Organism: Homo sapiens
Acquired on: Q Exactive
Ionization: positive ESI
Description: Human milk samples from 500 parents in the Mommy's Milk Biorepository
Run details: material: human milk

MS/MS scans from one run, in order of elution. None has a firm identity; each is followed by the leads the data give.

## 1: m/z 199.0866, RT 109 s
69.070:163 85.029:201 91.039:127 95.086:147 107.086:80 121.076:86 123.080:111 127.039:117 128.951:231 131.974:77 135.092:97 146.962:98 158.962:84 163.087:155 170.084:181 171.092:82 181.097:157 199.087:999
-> Precursor loses CO to 171.092. Low-mass fragments fit 171.092 C11H11N2+, 135.092 C8H11N2+, 123.080 C8H11O+, 121.076 C7H9N2+, 107.086 C8H11+, 95.086 C7H11+. No formula scored well. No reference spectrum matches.

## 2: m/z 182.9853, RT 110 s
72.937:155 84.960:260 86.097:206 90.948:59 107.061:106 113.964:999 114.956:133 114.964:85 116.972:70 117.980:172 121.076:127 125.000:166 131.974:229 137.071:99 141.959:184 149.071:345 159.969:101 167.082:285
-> Reads as iron adduct ion (FeC5H7N2O2+). This scan alone may not settle the call. Estimated probability 0.71.

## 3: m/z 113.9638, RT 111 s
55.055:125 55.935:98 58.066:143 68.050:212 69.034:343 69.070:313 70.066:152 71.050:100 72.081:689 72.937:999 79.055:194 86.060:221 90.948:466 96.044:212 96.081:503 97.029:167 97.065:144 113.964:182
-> Reads as iron adduct ion (FeC2H4NO+). This scan alone may not settle the call. Estimated probability 0.95.

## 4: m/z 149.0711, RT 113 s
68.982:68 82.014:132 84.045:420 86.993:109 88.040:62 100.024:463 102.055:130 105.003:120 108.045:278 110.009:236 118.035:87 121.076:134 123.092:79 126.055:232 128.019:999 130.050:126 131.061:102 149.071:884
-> Ion formula C8H9N2O+; adduct and structure open. Another ion of the same compound would help confirm this. Some main peaks are unassigned, so the spectrum may be mixed.

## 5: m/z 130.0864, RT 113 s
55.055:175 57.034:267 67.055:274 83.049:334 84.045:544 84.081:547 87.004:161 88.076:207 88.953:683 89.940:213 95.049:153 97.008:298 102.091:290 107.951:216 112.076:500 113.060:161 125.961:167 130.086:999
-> C6H12NO2+; most likely C6H11NO2 as [M+H]+. No structure assigned. Estimated probability 0.83.
Peak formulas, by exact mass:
  55.055 C4H7+
  57.034 C3H5O+
  67.055 C5H7+
  83.049 C5H7O+
  84.045 C4H6NO+
  84.081 C5H10N+
  88.076 C4H10NO+
  95.049 C6H7O+
  102.091 C5H12NO+
  112.076 C6H10NO+
  113.060 C6H9O2+
  130.086 C6H12NO2+ (precursor)

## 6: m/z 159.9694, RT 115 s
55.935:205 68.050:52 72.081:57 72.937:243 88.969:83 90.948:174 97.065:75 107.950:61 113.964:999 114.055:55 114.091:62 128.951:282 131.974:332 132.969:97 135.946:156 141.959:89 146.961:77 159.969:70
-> Likely inorganic or metal-containing ion. Estimated probability 0.80.

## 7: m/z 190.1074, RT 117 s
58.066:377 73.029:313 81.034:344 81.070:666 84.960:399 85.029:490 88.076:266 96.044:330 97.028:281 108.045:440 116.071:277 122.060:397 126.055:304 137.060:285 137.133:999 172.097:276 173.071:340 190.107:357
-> Best ion formula, uncertain: C8H16NO4+. Estimated probability 0.86.
Peak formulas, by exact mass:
  58.066 C3H8N+
  73.029 C3H5O2+
  81.034 C5H5O+
  81.070 C6H9+
  85.029 C4H5O2+
  88.076 C4H10NO+
  96.044 C5H6NO+
  97.028 C5H5O2+
  108.045 C6H6NO+
  116.071 C5H10NO2+
  122.060 C7H8NO+
  126.055 C6H8NO2+
  137.060 C8H9O2+
  172.097 C8H14NO3+
  190.107 C8H16NO4+ (precursor)

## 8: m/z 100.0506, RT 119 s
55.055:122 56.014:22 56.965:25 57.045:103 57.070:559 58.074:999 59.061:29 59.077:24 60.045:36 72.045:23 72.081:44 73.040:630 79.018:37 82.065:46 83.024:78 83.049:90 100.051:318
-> C3H6N3O+; most likely C3H5N3O as [M+H]+. No structure assigned. Some main peaks are unassigned, so the spectrum may be mixed.

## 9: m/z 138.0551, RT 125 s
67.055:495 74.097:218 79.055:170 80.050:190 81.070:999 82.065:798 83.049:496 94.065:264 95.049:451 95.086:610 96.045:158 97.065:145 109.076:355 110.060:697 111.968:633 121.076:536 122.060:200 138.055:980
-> Ion formula C7H8NO2+; adduct and structure open.

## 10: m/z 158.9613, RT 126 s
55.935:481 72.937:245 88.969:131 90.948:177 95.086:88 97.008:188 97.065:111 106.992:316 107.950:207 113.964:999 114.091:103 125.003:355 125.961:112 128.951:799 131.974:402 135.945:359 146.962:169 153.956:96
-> Likely inorganic or metal-containing ion. Estimated probability 0.80.

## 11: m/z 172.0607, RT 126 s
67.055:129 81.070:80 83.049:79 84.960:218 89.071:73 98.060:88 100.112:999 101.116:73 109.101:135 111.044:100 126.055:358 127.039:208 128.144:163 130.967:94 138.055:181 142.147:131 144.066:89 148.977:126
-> Ion formula C7H10NO4+; adduct and structure open. This scan alone may not settle the call. Some main peaks are unassigned, so the spectrum may be mixed.

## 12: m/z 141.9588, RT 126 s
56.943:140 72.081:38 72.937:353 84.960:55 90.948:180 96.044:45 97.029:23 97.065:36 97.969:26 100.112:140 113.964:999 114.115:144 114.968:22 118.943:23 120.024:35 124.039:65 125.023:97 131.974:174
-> Likely inorganic or metal-containing ion. Estimated probability 0.80.

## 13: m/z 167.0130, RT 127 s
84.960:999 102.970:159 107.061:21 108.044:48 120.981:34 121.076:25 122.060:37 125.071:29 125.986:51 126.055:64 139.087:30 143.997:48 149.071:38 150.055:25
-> Reads as calcium adduct ion (CaC5H7N2O2+). Estimated probability 0.65.

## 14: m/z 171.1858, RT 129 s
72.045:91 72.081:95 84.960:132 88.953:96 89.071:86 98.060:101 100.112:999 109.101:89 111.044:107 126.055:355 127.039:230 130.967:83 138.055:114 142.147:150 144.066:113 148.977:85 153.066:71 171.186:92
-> C10H23N2+; most likely C10H22N2 as [M+H]+. No structure assigned.

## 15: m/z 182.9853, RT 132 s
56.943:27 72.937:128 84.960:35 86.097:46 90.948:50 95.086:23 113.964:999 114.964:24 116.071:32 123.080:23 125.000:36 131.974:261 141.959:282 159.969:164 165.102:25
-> Likely inorganic or metal-containing ion. Estimated probability 0.80.
